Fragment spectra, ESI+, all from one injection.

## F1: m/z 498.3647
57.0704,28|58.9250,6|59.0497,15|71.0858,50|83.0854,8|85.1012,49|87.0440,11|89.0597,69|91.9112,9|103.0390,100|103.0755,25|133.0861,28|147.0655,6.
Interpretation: [M+NH4]+ of C24H48O9; a weak lead is CCCCCCCCCCOCCOCCOCCOCCOCCOCCOCC(=O)O or something close to it. Class: Carboxylic acids and derivatives. Estimated probability 0.60. tR 6.1 min.
Ranked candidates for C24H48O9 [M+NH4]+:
  CCCCCCCCCCOCCOCCOCCOCCOCCOCCOCC(=O)O (60%)
  other (40%)
Annotated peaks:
  57.0704: C4H9+
  59.0497: C3H7O+
  71.0858: C5H11+
  83.0854: C6H11+
  85.1012: C6H13+
  87.0440: C4H7O2+
  89.0597: C4H9O2+
  103.0390: C4H7O3+
  103.0755: C5H11O2+
  133.0861: C6H13O3+
  147.0655: C6H11O4+

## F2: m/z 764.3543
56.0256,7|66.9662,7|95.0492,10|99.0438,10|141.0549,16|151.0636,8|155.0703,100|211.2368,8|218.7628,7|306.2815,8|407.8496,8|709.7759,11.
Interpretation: Likely formula C31H54O20 ([M+NH4]+, ion C31H58NO20+). A better scan would help confirm this. Estimated probability 0.80. tR 6.1 min.
Annotated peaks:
  95.0492: C6H7O+
  99.0438: C5H7O2+
  141.0549: C7H9O3+
  155.0703: C8H11O3+

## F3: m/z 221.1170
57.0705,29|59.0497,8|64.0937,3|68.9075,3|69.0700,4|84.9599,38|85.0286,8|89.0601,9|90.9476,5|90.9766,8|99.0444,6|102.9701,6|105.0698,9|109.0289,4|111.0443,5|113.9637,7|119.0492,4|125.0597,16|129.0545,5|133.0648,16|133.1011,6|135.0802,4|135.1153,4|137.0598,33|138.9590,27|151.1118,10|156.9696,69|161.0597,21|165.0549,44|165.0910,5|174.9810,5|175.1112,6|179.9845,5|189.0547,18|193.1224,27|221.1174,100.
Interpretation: Best ion formula, uncertain: C13H17O3+. Estimated probability 0.59. tR 6.1 min.
Annotated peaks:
  57.0705: C4H9+ loss of C9H8O3
  59.0497: C3H7O+ loss of C10H10O2
  69.0700: C5H9+ loss of C8H8O3
  85.0286: C4H5O2+ loss of C9H12O
  99.0444: C5H7O2+ loss of C8H10O
  105.0698: C8H9+ loss of C5H8O3
  109.0289: C6H5O2+ loss of C7H12O
  111.0443: C6H7O2+ loss of C7H10O
  119.0492: C8H7O+ loss of C5H10O2
  125.0597: C7H9O2+ loss of C6H8O
  129.0545: C6H9O3+ loss of C7H8
  133.0648: C9H9O+ loss of C4H8O2
  133.1011: C10H13+ loss of C3H4O3
  135.0802: C9H11O+ loss of C4H6O2
  137.0598: C8H9O2+ loss of C5H8O
  151.1118: C10H15O+ loss of C3H2O2
  161.0597: C10H9O2+ loss of C3H8O
  165.0549: C9H9O3+ loss of C4H8
  165.0910: C10H13O2+ loss of C3H4O
  175.1112: C12H15O+ loss of CH2O2
  193.1224: C12H17O2+ loss of CO
  221.1174: C13H17O3+ precursor

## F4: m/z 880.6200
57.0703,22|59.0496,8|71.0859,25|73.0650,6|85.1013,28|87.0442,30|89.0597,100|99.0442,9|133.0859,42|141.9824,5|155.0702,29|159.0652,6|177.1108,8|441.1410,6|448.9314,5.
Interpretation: Likely formula C42H86O17 ([M+NH4]+, ion C42H90NO17+). Estimated probability 0.76. tR 6.2 min.
Ranked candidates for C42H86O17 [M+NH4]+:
  CCCCCCCCCCOCCOCCOCCOCCOCCOCCOCCOCCOCCOCCOCCOCCOCCOCCOCCOCCO (47%)
  other (53%)
Annotated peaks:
  57.0703: C4H9+
  59.0496: C3H7O+
  71.0859: C5H11+
  73.0650: C4H9O+
  85.1013: C6H13+
  87.0442: C4H7O2+
  89.0597: C4H9O2+
  99.0442: C5H7O2+
  133.0859: C6H13O3+
  155.0702: C8H11O3+
  159.0652: C7H11O4+

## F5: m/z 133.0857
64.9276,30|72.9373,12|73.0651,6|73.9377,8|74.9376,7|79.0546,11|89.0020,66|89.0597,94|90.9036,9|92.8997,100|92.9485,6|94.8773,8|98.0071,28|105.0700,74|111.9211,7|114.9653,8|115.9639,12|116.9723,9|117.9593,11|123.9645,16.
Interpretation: Best ion formula, uncertain: C6H13O3+. Another ion of the same compound would help confirm this. Much of the strong signal is not assigned to this ion. tR 6.2 min.

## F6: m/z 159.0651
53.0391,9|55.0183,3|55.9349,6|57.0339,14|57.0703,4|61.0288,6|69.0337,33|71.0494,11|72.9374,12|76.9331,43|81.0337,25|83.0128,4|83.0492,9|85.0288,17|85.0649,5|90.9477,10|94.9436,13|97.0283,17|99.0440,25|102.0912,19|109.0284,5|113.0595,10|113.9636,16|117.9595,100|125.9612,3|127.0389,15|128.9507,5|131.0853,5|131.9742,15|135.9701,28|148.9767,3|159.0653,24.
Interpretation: Likely formula C7H10O4 ([M+H]+, ion C7H11O4+). tR 6.2 min.

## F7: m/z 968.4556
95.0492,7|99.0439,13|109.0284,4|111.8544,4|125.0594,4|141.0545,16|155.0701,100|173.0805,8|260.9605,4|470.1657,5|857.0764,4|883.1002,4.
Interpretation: Low-mass fragments fit 141.0545 C7H9O3+, 99.0439 C5H7O2+, 95.0492 C6H7O+. tR 6.2 min.

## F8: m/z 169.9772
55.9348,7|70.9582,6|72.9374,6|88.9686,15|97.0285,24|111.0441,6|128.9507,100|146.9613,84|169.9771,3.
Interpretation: Probably not a sample metabolite as such: iron adduct ion, FeC4H6N2O2+. Estimated probability 0.77. tR 6.2 min.

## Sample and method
Sample origin: Homo sapiens
Instrument: Q Exactive
Sample: extract: 80% methanol; time: 19:00 h; material: saliva
Dataset: SEED - Saliva Dataset
